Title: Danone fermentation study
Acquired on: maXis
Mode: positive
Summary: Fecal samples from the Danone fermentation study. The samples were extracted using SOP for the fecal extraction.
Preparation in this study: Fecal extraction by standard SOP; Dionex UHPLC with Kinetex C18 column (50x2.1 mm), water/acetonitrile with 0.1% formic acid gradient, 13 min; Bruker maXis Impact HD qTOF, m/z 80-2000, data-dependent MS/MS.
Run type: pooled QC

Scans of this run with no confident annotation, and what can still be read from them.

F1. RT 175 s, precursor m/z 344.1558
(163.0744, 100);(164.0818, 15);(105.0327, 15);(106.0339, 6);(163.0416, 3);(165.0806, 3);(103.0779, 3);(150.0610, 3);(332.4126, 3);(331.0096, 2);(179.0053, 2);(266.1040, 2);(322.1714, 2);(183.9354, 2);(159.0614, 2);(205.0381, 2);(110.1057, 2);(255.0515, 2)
Tentatively Di(propylene glycol) dibenzoate, CC(COCC(C)OC(=O)c1ccccc1)OC(=O)c1ccccc1 or a related isomer (C20H22O5, [M+H]+). The selected precursor is its M+1 isotope peak.

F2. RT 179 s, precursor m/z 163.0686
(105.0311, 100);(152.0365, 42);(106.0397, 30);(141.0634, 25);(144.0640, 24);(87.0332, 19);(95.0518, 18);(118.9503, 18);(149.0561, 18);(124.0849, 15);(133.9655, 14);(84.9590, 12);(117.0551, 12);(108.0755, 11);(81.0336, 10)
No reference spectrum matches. Formula: undetermined.

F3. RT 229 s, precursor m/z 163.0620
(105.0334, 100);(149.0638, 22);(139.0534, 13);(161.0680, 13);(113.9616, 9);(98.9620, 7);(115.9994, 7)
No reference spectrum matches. Ranked ion formulas (unconfirmed): C7H7N4O+ (42% of fragment height).

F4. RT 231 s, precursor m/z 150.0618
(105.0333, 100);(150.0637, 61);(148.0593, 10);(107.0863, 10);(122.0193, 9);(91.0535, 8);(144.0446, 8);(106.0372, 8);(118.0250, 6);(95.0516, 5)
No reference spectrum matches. Formula: undetermined.

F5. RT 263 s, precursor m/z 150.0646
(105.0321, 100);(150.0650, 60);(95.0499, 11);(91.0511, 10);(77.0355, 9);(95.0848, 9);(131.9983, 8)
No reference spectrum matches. Formula: undetermined. Fragments with one fitting formula: 95.0848 C7H11+.

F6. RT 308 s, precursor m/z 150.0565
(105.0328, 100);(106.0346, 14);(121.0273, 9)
Tentative composition C8H8NO2+.
Peak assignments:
- m/z 105.0328 C7H5O+ (CH3NO lost)
- m/z 121.0273 C7H5O2+ (CH3N lost)

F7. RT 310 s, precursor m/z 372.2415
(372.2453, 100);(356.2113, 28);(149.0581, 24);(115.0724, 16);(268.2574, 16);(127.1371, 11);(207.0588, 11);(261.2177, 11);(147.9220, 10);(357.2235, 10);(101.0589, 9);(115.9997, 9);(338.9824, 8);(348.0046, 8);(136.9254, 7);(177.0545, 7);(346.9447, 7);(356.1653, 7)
Ion formula C25H30N3+; adduct and structure open. A better scan would help confirm this.

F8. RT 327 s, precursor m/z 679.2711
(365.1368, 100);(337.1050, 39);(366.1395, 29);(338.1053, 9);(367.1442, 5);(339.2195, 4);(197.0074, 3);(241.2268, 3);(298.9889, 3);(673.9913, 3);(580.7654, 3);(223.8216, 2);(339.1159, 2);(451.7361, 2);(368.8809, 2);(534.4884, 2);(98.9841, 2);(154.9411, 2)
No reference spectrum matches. Ranked ion formulas (unconfirmed): C32H43N2O14+ (73% of fragment height).

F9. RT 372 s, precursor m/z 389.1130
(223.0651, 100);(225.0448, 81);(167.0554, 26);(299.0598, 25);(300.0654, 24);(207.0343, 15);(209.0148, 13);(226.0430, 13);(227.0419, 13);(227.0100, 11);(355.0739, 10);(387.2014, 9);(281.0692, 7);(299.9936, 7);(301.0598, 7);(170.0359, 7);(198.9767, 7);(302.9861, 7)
Tentative composition C22H17N2O5+. Much of the strong signal is not assigned to this ion.

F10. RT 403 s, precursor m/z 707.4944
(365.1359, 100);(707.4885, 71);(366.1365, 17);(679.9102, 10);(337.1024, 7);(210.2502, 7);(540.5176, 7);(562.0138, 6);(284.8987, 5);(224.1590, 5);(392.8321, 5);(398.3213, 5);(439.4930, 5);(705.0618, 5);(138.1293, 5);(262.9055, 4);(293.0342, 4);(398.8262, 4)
Tentative composition C35H72NaO12+. Another ion of the same compound would help confirm this.

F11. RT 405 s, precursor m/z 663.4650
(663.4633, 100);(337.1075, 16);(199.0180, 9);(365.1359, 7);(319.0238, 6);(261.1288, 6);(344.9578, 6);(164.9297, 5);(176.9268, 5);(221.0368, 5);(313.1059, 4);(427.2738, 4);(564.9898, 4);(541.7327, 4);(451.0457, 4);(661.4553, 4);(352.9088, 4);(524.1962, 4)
Ion formula C33H68NaO11+; adduct and structure open. Another ion of the same compound would help confirm this.

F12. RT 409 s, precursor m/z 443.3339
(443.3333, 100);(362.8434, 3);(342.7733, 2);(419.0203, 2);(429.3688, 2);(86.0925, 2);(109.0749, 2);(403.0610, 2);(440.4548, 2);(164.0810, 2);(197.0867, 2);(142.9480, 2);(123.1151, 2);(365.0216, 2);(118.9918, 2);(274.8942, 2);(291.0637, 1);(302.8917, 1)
Ion formula C23H48NaO6+; adduct and structure open. Another ion of the same compound would help confirm this.

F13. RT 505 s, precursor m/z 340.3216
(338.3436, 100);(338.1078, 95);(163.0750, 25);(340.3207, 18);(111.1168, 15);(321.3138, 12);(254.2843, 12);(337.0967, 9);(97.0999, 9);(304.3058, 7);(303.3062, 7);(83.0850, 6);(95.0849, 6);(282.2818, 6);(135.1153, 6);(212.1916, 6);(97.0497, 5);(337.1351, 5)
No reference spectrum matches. Formula: undetermined. Fragments with one fitting formula: 111.1168 C8H15+, 95.0849 C7H11+, 83.0850 C6H11+.

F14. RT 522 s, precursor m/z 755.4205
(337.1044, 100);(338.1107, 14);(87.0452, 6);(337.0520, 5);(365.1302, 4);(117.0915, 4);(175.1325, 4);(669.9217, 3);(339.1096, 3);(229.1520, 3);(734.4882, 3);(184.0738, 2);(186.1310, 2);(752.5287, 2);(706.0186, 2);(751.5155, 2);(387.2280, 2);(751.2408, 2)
Tentative composition C39H63O14+. A better scan would help confirm this.

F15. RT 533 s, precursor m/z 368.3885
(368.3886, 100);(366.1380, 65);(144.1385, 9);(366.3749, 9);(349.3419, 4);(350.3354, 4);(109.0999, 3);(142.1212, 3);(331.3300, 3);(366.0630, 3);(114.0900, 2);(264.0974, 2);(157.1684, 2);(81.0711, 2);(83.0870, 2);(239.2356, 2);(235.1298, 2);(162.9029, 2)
Tentative composition C24H50NO+.
